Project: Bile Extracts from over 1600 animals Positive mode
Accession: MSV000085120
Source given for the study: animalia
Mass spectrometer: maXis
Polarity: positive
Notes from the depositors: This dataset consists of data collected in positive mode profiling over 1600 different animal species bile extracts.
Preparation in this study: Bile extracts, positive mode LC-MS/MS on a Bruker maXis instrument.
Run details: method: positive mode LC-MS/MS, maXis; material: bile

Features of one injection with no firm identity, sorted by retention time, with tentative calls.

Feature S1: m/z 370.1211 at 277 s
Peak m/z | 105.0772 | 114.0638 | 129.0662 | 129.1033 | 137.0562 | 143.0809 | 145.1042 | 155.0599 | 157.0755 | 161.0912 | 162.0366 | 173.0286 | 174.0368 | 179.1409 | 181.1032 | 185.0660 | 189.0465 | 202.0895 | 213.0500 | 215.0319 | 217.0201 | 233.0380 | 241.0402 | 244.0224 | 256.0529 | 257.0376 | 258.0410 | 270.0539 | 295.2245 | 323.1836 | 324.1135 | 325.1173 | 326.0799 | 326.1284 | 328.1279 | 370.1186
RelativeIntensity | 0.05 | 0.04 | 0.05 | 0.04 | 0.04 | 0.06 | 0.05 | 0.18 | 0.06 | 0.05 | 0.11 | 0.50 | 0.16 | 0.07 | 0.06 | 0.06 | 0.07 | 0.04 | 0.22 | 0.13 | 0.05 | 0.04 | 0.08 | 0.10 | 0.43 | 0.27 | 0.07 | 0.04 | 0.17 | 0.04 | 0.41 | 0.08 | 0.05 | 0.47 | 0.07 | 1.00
Mass differences fit CH2O2 to 324.1135. Low-mass fragments fit 129.1033 C6H13N2O+.

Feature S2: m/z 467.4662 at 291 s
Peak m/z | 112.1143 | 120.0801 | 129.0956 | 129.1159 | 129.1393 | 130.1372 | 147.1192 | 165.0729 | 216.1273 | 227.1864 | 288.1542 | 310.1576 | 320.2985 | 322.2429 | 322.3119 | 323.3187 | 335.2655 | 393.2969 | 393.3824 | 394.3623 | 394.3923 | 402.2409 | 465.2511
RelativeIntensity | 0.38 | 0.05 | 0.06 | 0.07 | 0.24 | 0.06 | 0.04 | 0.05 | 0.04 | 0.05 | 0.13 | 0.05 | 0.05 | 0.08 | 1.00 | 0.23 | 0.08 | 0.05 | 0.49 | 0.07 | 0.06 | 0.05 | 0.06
Probably FA 18:1 amide of spermine, C28H58N4O, as [M+H]+.

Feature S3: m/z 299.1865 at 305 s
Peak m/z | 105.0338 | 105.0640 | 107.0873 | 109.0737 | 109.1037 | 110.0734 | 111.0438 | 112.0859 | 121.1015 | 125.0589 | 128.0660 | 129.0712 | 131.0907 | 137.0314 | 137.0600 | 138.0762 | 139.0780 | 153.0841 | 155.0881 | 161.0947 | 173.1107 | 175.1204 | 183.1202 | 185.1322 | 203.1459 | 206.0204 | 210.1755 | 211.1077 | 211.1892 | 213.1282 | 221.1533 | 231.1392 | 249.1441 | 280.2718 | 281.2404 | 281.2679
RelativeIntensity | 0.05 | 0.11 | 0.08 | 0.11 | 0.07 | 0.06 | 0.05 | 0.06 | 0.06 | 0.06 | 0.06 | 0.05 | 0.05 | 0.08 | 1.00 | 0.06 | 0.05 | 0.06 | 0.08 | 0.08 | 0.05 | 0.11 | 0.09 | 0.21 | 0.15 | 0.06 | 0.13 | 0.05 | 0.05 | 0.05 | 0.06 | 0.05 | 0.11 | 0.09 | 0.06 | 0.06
Low-mass fragments fit 121.1015 C9H13+.

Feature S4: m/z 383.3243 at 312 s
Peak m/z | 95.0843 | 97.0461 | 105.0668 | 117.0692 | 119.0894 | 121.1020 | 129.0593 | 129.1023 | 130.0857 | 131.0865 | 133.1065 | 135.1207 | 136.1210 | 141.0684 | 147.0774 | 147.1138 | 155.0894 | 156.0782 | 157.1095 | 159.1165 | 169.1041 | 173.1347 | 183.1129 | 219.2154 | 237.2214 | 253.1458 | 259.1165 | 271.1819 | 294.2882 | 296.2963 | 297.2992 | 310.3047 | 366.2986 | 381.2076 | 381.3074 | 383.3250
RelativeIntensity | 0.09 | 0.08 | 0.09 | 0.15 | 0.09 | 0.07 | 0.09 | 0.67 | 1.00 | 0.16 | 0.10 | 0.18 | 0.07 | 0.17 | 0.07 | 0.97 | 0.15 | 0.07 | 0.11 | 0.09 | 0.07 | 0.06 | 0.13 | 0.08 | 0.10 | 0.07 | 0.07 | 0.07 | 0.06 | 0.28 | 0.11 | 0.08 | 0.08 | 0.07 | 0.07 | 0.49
Ion C22H43N2O3+, likely [M+H]+ of C22H42N2O3; structure open. Class: Carboxylic acids and derivatives.

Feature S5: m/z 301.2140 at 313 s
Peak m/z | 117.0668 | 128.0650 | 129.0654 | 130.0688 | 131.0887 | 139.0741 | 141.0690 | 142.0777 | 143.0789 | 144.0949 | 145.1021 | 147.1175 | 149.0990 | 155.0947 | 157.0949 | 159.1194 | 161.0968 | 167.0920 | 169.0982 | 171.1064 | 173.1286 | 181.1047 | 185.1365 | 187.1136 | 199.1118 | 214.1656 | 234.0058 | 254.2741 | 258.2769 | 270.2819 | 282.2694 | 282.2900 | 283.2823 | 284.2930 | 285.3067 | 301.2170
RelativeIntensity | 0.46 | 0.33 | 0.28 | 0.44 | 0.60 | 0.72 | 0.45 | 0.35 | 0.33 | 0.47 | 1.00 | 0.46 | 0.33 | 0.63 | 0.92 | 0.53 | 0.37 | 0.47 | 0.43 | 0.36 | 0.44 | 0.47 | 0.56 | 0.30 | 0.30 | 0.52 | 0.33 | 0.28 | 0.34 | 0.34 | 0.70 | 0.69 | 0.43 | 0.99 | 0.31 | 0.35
Best ion formula, uncertain: C20H29O2+. Much of the strong signal is not assigned to this ion.

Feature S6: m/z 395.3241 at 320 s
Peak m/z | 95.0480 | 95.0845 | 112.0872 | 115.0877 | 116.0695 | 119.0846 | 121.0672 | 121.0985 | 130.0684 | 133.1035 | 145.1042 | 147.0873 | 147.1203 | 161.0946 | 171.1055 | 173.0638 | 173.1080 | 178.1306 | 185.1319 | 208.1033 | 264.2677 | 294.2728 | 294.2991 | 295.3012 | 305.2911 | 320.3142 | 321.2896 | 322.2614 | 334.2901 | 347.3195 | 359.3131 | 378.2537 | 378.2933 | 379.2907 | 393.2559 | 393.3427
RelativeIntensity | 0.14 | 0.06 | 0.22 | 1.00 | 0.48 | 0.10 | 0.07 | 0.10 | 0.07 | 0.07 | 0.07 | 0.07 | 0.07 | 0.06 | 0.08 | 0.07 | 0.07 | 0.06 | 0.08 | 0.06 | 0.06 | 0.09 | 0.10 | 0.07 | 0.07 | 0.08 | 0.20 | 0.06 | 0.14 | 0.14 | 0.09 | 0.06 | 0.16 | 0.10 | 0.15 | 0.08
Probably FA 18:2 amide of ornithine, C23H42N2O3, as [M+H]+.

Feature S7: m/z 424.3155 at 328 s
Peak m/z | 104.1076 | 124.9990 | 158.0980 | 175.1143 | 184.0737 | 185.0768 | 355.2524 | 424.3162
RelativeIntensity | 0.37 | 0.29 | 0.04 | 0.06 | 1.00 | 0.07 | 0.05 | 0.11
Low-mass fragments fit 104.1076 C5H14NO+. Commonly read as 104.1076 (choline), though other structures fit. Candidate ion formulas, none certain: C23H42N3O4+ 0.30.

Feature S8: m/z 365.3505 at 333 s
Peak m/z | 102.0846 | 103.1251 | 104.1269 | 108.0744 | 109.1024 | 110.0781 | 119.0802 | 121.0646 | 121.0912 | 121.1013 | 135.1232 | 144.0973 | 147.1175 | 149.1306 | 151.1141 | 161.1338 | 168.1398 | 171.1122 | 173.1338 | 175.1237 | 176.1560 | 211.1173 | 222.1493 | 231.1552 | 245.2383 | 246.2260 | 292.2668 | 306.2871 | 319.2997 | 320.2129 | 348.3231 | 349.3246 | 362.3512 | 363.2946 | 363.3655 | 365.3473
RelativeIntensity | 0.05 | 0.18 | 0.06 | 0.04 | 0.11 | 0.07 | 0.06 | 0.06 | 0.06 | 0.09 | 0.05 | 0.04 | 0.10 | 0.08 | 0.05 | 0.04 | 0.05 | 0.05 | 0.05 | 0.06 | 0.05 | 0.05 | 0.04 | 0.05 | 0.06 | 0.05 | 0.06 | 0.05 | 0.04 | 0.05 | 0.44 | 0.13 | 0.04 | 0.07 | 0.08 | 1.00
Mass differences fit NH3 to 348.3231. Low-mass fragments fit 121.1013 C9H13+, 119.0802 C4H11N2O2+, 109.1024 C8H13+.

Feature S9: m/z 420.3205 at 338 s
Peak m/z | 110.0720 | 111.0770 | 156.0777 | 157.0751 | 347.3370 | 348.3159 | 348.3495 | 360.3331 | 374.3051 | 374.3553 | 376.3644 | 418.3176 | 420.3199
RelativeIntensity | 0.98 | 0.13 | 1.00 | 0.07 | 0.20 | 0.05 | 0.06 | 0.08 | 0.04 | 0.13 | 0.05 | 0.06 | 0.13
Tentatively the lipid FA 18:1 amide of histidine (C24H41N3O3, [M+H]+).

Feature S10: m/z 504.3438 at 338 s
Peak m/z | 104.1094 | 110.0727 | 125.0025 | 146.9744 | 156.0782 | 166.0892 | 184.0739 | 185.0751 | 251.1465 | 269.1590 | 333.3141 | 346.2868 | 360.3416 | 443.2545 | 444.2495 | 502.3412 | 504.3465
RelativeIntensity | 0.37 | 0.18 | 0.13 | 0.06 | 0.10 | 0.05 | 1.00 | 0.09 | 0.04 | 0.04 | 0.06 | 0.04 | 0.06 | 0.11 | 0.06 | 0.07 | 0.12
Best ion formula, uncertain: C26H51NO6P+.

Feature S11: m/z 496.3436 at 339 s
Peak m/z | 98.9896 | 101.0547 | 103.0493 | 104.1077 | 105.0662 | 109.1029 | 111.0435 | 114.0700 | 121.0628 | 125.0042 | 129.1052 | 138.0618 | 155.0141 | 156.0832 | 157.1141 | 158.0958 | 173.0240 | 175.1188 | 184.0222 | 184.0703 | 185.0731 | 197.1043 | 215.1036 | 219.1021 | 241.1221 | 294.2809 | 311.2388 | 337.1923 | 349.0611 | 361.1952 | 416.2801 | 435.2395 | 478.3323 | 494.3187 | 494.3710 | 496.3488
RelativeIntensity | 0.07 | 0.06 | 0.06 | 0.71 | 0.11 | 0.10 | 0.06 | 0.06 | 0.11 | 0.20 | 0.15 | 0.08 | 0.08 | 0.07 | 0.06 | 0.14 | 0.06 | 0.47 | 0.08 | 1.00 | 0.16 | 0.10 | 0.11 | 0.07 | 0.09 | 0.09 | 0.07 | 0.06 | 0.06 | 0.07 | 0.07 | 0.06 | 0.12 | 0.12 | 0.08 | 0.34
Mass differences fit H2O to 478.3323. Best ion formula, uncertain: C24H51NO7P+. A better scan would help confirm this.

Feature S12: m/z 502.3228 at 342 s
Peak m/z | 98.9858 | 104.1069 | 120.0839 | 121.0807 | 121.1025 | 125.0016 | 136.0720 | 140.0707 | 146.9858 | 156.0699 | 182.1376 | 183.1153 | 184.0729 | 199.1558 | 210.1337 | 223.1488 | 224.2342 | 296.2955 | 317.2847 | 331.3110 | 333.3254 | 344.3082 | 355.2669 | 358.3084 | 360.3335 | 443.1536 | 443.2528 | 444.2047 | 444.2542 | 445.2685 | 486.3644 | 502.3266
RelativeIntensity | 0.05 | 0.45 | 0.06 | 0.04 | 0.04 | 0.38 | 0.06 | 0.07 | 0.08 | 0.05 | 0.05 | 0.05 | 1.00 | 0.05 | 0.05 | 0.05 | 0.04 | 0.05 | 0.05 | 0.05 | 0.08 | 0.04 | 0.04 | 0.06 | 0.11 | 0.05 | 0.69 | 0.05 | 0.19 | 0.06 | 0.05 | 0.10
Mass differences fit C3H9N to 443.2528. Best ion formula, uncertain: C24H50NNaO6P+. Class: Glycerophospholipids.

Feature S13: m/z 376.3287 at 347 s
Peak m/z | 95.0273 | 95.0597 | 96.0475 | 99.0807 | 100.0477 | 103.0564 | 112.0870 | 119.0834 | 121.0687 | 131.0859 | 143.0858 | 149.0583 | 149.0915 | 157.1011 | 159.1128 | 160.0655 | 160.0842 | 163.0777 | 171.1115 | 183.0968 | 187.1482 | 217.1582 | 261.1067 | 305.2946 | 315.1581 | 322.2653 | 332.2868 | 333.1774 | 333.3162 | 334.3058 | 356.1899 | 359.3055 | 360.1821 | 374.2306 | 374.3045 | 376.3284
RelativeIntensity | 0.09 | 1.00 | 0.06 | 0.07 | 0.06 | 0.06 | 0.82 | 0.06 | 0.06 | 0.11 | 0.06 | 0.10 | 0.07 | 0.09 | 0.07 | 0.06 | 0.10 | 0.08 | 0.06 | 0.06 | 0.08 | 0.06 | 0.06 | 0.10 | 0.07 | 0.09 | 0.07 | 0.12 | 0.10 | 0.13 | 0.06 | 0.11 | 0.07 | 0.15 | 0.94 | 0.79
Low-mass fragments fit 157.1011 C12H13+, 143.0858 C11H11+, 131.0859 C10H11+.

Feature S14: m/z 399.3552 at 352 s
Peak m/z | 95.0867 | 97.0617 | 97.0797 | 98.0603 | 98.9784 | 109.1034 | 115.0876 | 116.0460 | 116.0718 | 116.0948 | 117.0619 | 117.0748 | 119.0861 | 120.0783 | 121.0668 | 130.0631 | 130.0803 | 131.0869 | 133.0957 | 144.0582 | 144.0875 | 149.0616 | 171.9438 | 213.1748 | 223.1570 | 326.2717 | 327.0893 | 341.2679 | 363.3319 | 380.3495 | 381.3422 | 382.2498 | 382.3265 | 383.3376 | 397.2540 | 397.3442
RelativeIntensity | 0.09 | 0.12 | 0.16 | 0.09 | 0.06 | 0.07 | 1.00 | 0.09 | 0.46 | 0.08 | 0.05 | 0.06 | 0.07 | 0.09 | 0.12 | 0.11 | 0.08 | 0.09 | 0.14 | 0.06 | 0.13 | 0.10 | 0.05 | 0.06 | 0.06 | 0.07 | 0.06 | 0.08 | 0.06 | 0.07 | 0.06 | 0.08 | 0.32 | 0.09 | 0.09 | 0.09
Mass differences fit NH3 to 382.3265. [M+H]+ of C23H46N2O3; a weak lead is 5-amino-2-(octadecanoylamino)pentanoic acid, CCCCCCCCCCCCCCCCCC(=O)NC(CCCN)C(=O)O or something close to it.
Ranked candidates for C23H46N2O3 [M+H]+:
  5-amino-2-(octadecanoylamino)pentanoic acid, CCCCCCCCCCCCCCCCCC(=O)NC(CCCN)C(=O)O: 37%
  none of these: 63%

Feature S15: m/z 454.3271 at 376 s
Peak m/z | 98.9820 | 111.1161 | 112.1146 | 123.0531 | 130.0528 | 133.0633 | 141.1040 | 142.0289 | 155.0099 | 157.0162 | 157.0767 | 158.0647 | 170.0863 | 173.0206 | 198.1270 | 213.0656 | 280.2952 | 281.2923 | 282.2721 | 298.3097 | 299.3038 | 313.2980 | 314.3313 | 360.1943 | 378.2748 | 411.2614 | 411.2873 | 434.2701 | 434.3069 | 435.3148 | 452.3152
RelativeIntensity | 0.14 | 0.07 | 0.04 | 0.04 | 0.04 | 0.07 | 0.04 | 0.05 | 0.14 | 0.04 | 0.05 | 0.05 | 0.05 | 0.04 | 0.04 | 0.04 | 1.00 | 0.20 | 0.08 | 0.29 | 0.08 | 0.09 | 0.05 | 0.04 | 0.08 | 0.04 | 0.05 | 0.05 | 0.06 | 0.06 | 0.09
Best ion formula, uncertain: C22H49NO6P+.

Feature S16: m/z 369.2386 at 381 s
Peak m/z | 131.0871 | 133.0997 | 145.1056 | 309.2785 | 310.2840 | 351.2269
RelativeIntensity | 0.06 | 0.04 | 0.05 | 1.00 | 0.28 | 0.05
Best ion formula, uncertain: C19H33N2O5+. This spectrum alone may not be enough to confirm it. Much of the strong signal is not assigned to this ion.
